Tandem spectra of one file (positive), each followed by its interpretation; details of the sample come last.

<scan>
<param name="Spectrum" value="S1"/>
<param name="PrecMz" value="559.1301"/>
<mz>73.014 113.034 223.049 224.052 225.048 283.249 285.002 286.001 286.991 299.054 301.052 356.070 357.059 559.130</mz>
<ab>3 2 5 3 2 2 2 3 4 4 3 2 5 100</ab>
<ion>"" "" "" "" "" "" "" "" "" "C15H8N4NaO2+" "" "" "" "C26H25ClN6NaO3S+ (precursor)"</ion>
</scan>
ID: Tentative composition C26H25ClN6NaO3S+. This scan alone may not settle the call. Confidence 0.70. Retention 304 s.
Structure candidates for C26H25ClN6O3S [M+Na]+, most likely first: N#CCCN(C1CCCC1)S(=O)(=O)c1ccc(Nc2ncc3c(n2)-c2ccc(Cl)cc2NC(=O)C3)cc1, p=8% | [C-]#[N+]CCN(C1CCCC1)S(=O)(=O)c1ccc(Nc2ncc3c(n2)-c2ccc(Cl)cc2NC(=O)C3)cc1, p=3% | none of these, p=89%

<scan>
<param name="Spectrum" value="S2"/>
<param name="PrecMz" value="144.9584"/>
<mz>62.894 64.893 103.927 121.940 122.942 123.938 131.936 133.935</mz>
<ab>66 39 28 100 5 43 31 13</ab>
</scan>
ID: Likely inorganic or metal-containing ion. Confidence 0.80. Retention 490 s.

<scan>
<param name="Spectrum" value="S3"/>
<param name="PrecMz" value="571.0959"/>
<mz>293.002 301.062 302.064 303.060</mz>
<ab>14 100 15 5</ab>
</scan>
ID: Not annotated. Retention 18 s.

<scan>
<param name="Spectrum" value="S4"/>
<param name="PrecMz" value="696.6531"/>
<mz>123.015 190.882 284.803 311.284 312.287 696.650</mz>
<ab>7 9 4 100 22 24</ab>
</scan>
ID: Tentative composition C43H86NO5+. This scan alone may not settle the call. Retention 393 s.

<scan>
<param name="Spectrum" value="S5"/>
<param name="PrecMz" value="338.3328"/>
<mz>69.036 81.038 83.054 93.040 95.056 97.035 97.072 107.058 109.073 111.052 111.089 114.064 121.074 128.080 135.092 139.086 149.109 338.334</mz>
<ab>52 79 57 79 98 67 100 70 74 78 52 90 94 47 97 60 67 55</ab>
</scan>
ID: Small ions: 135.092 C8H11N2+. Retention 393 s.

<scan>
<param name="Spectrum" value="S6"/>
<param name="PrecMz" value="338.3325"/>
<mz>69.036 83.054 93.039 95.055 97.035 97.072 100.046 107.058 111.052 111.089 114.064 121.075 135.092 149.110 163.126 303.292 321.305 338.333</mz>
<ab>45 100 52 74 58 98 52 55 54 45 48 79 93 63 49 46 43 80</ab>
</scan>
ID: Losses from the precursor: NH3 to 321.305. Small ions: 135.092 C8H11N2+. Retention 358 s.

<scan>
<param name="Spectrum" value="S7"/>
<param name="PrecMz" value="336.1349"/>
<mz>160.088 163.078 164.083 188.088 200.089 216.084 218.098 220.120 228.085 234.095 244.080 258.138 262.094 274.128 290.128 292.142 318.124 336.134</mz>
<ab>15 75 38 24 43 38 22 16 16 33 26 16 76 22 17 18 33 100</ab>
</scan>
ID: Losses from the precursor: H2O to 318.124, CH2O2 to 290.128. Retention 14 s.

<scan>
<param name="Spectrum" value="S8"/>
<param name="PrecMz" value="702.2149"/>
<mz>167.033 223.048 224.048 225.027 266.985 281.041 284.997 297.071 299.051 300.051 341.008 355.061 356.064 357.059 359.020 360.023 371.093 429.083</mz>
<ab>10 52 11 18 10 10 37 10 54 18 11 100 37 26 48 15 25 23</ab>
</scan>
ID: Formula candidates: C32H36N3O15+ 0.24. Retention 379 s.

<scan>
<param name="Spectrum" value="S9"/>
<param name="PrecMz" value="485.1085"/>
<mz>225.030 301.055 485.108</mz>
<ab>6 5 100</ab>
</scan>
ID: Likely siloxane background ion. This scan alone may not settle the call. Confidence 0.93. Retention 255 s.

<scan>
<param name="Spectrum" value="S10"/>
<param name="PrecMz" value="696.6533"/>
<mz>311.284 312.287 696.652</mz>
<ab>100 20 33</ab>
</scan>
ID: Tentative composition C43H86NO5+. This scan alone may not settle the call. Retention 363 s.

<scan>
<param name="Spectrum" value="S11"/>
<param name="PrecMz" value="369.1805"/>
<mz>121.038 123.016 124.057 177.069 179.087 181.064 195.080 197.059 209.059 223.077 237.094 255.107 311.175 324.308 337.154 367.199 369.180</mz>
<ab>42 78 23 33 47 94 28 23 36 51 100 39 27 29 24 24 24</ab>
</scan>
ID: Tentative composition C21H25N2O4+. This scan alone may not settle the call. Retention 493 s.

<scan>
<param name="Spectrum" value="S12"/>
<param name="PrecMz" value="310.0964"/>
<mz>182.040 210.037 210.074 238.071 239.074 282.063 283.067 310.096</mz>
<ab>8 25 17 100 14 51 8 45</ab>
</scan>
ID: Losses from the precursor: C2H4 to 282.063. Formula candidates: C11H20NO7S+ 0.08. Retention 18 s.

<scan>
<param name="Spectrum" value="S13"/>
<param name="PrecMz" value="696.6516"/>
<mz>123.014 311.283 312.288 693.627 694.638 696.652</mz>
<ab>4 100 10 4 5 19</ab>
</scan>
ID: Tentative composition C43H86NO5+. This scan alone may not settle the call. Retention 367 s.

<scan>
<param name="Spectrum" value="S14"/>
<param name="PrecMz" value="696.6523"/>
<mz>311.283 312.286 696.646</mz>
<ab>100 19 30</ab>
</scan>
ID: Tentative composition C43H86NO5+. This scan alone may not settle the call. Confidence 0.74. Retention 373 s.

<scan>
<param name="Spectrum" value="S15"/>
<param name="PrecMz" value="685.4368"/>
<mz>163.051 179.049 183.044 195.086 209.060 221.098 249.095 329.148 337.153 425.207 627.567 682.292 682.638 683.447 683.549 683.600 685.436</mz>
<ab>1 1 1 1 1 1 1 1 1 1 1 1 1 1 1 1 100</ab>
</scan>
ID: Composition C42H63NaO4P+; not identified further. Another ion of the same compound would help confirm this. Retention 477 s.

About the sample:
Mass spectrometer: impact HD
Study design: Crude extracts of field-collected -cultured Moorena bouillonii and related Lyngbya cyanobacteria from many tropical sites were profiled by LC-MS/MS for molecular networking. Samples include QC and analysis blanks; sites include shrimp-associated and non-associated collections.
Run type: pooled QC
Project: Moorena bouillonii extracts
MassIVE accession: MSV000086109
